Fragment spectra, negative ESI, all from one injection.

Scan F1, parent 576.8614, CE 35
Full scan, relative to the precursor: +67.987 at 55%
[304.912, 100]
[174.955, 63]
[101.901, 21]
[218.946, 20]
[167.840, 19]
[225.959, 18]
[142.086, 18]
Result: Reads as inorganic or metal-containing ion. Estimated probability 0.65. It comes off at 1.4 min.

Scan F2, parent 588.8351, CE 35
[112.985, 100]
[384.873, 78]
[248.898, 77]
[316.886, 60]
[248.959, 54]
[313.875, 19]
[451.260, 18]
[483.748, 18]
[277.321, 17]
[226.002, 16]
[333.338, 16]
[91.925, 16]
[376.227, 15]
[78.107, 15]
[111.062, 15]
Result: Reads as inorganic or metal-containing ion. Estimated probability 0.80. The spectrum may be mixed. It comes off at 1.4 min.

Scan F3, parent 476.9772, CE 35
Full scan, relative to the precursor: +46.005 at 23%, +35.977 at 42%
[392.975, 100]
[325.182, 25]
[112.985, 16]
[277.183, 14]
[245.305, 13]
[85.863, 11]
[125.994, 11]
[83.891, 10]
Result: Reads as inorganic or metal-containing ion. This scan alone may not settle the call. Estimated probability 0.77. It comes off at 1.8 min.

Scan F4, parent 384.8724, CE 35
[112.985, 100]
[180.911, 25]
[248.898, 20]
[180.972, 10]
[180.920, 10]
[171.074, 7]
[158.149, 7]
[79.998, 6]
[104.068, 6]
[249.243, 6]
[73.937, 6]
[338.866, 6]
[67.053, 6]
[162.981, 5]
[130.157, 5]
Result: Reads as inorganic or metal-containing ion. Estimated probability 0.80. The spectrum may be mixed. It comes off at 1.5 min.

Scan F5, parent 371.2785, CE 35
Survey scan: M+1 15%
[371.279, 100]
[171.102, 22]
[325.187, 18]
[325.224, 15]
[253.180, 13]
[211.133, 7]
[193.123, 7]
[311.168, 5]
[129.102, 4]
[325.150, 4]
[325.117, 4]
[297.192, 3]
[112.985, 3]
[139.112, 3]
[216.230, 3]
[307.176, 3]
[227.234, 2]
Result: Ion C21H39O5-, likely [M-H]- of C21H40O5; structure open. It comes off at 1.8 min.

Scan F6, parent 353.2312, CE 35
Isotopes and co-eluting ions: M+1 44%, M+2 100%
[353.232, 100] C20H33O5- precursor
[115.039, 15] C5H7O3-
[155.070, 8] C8H11O3- loss of C12H22O2
[153.066, 8]
[195.101, 8] C11H15O3- loss of C9H18O2
[61.988, 7]
[317.210, 7] C20H29O3- loss of 2 H2O
[103.057, 6]
[167.107, 6] C10H15O2- loss of C10H18O3
[297.078, 6]
[335.221, 5] C20H31O4- loss of H2O
[71.014, 4] C3H3O2-
[138.987, 4]
[125.071, 4]
[217.783, 4]
Result: Ion formula C20H33O5-; adduct and structure open. This scan alone may not settle the call. Estimated probability 0.94. It comes off at 1.7 min.

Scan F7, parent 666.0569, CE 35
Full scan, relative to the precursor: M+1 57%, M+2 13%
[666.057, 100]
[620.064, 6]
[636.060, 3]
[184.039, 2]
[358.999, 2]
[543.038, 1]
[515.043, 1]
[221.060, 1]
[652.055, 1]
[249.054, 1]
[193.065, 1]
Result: Formula: undetermined. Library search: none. It comes off at 1.7 min.

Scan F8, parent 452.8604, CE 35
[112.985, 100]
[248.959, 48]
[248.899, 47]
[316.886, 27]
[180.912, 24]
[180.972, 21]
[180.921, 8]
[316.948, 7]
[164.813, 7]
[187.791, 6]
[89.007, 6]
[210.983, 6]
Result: Reads as inorganic or metal-containing ion. Estimated probability 0.80. The spectrum may be mixed. It comes off at 1.4 min.

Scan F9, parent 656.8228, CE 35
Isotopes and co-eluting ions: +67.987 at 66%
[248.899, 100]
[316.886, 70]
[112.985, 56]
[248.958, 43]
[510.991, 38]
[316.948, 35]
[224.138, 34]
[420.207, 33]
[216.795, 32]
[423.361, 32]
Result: Reads as inorganic or metal-containing ion. Estimated probability 0.65. It comes off at 1.4 min.

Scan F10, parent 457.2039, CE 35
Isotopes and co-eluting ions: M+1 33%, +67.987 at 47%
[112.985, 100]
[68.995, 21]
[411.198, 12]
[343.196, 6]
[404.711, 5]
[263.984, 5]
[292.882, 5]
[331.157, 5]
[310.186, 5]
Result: Best ion formula, uncertain: C20H38ClO7S-. Another ion of the same compound would help confirm this. Much of the strong signal is not assigned to this ion. It comes off at 1.6 min.

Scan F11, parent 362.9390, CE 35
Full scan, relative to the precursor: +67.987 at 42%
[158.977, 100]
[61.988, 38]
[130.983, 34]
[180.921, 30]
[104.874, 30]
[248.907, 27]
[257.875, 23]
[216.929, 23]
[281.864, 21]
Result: Reads as inorganic or metal-containing ion. Estimated probability 0.80. It comes off at 1.4 min.

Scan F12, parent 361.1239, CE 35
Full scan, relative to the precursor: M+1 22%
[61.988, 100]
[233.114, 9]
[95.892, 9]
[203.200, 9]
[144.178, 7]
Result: Tentative formulas, best first: C14H21N2O9- 0.29. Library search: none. It comes off at 1.4 min.

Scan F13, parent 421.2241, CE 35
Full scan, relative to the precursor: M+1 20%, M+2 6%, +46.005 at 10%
[421.225, 100] C20H37O7S- precursor
[80.965, 81] HO3S-
[375.273, 61]
[357.262, 7] C20H37O5- loss of O2S
[353.199, 7] C16H33O6S- loss of C4H4O
[112.985, 4]
[94.936, 3]
[193.789, 3]
[89.867, 3]
[89.024, 3]
[213.113, 3]
[206.996, 3]
[249.055, 3]
[82.875, 3]
[175.086, 3]
[394.321, 3]
Result: Ion C20H37O7S-, likely [M-H]- of C20H38O7S; structure open. Estimated probability 0.86. It comes off at 1.8 min.
Structure candidates for C20H38O7S [M-H]-, most likely first: Docusate, CCCCC(CC)COC(=O)CC(C(=O)OCC(CC)CCCC)S(=O)(=O)O 0.26; 1,4-dioctoxy-1,4-dioxobutane-2-sulfonic acid, CCCCCCCCOC(=O)CC(C(=O)OCCCCCCCC)S(=O)(=O)O 0.10; 2,3-bis(2-ethylhexyl)-2-sulfobutanedioic acid, CCCCC(CC)CC(C(=O)O)C(CC(CC)CCCC)(C(=O)O)S(=O)(=O)O 0.08; something else 0.56

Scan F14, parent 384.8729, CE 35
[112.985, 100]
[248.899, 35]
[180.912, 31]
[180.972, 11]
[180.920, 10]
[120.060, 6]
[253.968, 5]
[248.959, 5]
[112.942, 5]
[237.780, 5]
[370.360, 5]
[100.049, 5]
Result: Reads as inorganic or metal-containing ion. Estimated probability 0.80. The spectrum may be mixed. It comes off at 1.4 min.

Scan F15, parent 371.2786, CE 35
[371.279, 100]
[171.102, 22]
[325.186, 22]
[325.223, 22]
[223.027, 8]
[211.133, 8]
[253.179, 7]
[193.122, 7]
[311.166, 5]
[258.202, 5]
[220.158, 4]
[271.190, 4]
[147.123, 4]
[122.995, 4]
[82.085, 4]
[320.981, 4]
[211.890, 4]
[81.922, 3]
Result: Best ion formula, uncertain: C21H39O5-. This scan alone may not settle the call. The spectrum may be mixed. It comes off at 1.9 min.

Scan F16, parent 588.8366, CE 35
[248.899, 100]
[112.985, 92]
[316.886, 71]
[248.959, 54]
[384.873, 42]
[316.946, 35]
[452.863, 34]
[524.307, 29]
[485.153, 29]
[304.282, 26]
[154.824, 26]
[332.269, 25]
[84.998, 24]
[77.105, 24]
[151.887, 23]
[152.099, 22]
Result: Reads as inorganic or metal-containing ion. Estimated probability 0.80. The spectrum may be mixed. It comes off at 1.4 min.

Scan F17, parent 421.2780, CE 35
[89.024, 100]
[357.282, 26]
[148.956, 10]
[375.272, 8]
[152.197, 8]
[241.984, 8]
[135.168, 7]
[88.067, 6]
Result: Tentative formulas, best first: C25H41O3S- 0.20. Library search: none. The spectrum may be mixed. It comes off at 1.4 min.

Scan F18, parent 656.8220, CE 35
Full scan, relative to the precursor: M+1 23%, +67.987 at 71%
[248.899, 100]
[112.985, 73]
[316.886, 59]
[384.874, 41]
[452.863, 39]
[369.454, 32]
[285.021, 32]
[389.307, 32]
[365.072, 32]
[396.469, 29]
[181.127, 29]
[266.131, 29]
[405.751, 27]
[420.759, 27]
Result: Reads as inorganic or metal-containing ion. This scan alone may not settle the call. Estimated probability 0.78. It comes off at 1.4 min.

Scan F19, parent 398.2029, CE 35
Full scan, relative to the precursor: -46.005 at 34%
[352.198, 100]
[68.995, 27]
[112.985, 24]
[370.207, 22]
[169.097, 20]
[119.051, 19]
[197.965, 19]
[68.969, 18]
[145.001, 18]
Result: Mass differences fit CO to 370.207, CH2O2 to 352.198. Formula: undetermined. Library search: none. It comes off at 1.8 min.

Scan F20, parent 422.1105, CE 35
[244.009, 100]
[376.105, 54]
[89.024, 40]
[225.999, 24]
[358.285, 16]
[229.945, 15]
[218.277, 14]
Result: Mass differences fit CH2O2 to 376.105. Tentative formulas, best first: C19H20NO10- 0.75. Under C19H20NO10-: fragments: 376.105 C18H18NO8-, 244.009 C8H6NO8-, 89.024 C3H5O3-. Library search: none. The spectrum may be mixed. It comes off at 1.5 min.

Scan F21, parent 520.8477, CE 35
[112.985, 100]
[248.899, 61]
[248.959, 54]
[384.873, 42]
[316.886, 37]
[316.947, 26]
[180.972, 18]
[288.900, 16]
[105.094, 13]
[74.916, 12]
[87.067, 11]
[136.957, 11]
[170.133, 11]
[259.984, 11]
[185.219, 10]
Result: Reads as inorganic or metal-containing ion. Estimated probability 0.80. The spectrum may be mixed. It comes off at 1.4 min.

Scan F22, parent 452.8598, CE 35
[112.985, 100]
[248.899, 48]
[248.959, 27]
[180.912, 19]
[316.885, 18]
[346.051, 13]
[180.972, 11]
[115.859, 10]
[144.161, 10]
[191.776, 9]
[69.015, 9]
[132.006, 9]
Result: Reads as inorganic or metal-containing ion. Estimated probability 0.80. The spectrum may be mixed. It comes off at 1.5 min.

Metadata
Organism: Homo sapiens
MS platform: Obitrap ID-X Tribrid
Decomposition stage: Skeletonised
Clinical group: deceased body donor
Method: HILIC, negative ESI, metabolomics
Material: tibial bone
Time: 872 days post-mortem
Dataset: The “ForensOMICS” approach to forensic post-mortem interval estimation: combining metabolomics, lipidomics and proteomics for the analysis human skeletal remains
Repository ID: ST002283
